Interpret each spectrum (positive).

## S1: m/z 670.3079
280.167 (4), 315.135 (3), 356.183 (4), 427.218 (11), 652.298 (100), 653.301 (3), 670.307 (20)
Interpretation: Tentative formulas, best first: C36H45N3NaO8+ 0.26. Neutral losses: H2O to 652.298. Eluted at 6.4 min.

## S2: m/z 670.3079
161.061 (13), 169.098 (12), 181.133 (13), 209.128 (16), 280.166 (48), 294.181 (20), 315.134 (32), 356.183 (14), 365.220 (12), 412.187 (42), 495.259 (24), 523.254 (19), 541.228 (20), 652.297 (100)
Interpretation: Tentative formulas, best first: C36H43F3N3O6+ 0.87; C36H45N3NaO8+ 0.13. If right, neutral C36H42F3N3O6, [M+H]+. Assuming C36H43F3N3O6+: fragments: 652.297 C36H41F3N3O5+, 161.061 C7H10FO3+. Neutral losses: H2O to 652.297. Eluted at 6.4 min.

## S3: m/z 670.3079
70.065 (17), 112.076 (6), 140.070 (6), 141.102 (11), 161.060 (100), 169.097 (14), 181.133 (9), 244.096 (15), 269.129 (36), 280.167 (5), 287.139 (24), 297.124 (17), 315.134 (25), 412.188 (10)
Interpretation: Small ions: 169.097 C8H13N2O2+, 141.102 C7H13N2O+, 140.070 C7H10NO2+, 70.065 C4H8N+. Often a marker: 70.065 (proline immonium); isomers are possible. Eluted at 6.5 min.

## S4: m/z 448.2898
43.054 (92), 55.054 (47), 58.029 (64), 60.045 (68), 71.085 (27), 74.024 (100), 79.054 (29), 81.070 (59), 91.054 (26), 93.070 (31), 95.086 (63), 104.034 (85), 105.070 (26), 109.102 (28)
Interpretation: Tentative composition C22H42NO8+. Eluted at 6.5 min.
Peak formulas, by exact mass: 109.102 C8H13+ | 105.070 C8H9+ | 104.034 C3H6NO3+ | 95.086 C7H11+ | 93.070 C7H9+ | 91.054 C7H7+ | 81.070 C6H9+ | 79.054 C6H7+ | 74.024 C2H4NO2+ | 71.085 C5H11+ | 60.045 C2H6NO+ | 58.029 C2H4NO+ | 55.054 C4H7+ | 43.054 C3H7+

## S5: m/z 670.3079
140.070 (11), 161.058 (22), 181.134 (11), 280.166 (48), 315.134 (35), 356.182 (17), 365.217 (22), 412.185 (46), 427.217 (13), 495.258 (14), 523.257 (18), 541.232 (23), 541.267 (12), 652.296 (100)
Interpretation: Tentative formulas, best first: C36H43F3N3O6+ 0.81; C36H45N3NaO8+ 0.11. If right, neutral C36H42F3N3O6, [M+H]+. Assuming C36H43F3N3O6+: fragment formulas: 652.296 C36H41F3N3O5+, 181.134 C7H18FN2O2+, 140.070 C7H10NO2+. Neutral losses: H2O to 652.296, C5H7NO3 to 541.267. Eluted at 6.5 min.

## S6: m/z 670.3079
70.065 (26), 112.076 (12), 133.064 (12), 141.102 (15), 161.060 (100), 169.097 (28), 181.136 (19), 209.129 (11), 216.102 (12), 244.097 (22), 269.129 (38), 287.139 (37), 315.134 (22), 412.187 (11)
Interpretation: Small ions: 141.102 C7H13N2O+, 112.076 C6H10NO+, 70.065 C4H8N+. Often a marker: 70.065 (proline immonium); isomers are possible. Eluted at 6.5 min.

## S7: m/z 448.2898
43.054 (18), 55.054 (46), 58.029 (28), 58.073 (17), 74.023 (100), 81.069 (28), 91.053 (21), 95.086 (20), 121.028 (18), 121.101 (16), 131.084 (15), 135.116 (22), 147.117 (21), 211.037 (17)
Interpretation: Tentative composition C22H42NO8+. This scan alone may not settle the call. Eluted at 6.5 min.
Peak formulas, by exact mass: 147.117 C11H15+ | 135.116 C10H15+ | 131.084 C10H11+ | 121.101 C9H13+ | 121.028 C7H5O2+ | 95.086 C7H11+ | 91.053 C7H7+ | 81.069 C6H9+ | 55.054 C4H7+ | 43.054 C3H7+

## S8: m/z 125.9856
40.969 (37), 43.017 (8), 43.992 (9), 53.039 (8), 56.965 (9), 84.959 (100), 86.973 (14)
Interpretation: Likely inorganic or metal-containing ion. Eluted at 6.5 min.

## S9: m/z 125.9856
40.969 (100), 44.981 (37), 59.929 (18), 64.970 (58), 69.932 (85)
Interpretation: Likely inorganic or metal-containing ion. Eluted at 6.5 min.

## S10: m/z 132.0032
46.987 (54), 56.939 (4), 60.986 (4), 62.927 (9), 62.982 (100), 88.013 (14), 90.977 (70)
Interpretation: Likely inorganic or metal-containing ion. Eluted at 6.5 min.

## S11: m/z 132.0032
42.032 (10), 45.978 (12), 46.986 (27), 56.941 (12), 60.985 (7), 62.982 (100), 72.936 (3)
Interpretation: Likely inorganic or metal-containing ion. Eluted at 6.5 min.

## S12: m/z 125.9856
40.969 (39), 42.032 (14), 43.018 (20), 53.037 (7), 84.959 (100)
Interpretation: Likely inorganic or metal-containing ion. Eluted at 6.6 min.

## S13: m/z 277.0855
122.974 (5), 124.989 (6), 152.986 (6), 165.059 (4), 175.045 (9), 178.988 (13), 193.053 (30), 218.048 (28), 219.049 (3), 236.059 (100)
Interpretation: Probably not a sample metabolite as such: calcium adduct ion, CaC12H17N2O3+. Eluted at 6.6 min.

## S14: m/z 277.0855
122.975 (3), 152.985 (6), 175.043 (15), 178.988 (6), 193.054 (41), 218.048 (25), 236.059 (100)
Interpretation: Probably not a sample metabolite as such: calcium adduct ion, CaC12H17N2O3+. Eluted at 6.6 min.

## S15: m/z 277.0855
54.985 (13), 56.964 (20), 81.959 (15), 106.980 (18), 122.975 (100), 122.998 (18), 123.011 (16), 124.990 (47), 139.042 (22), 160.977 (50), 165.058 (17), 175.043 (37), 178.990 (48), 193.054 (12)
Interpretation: Probably not a sample metabolite as such: calcium adduct ion, CaC12H17N2O3+. Eluted at 6.6 min.

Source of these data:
Sample origin: Aspergillus section Flavi
Acquired on: Agilent Quadrupole Time-of-Flight LC/MS
Extract: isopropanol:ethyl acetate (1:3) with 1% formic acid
Time: 7 days
Material: agar culture plugs
Medium: Czapek yeast agar (CYA)
Dataset: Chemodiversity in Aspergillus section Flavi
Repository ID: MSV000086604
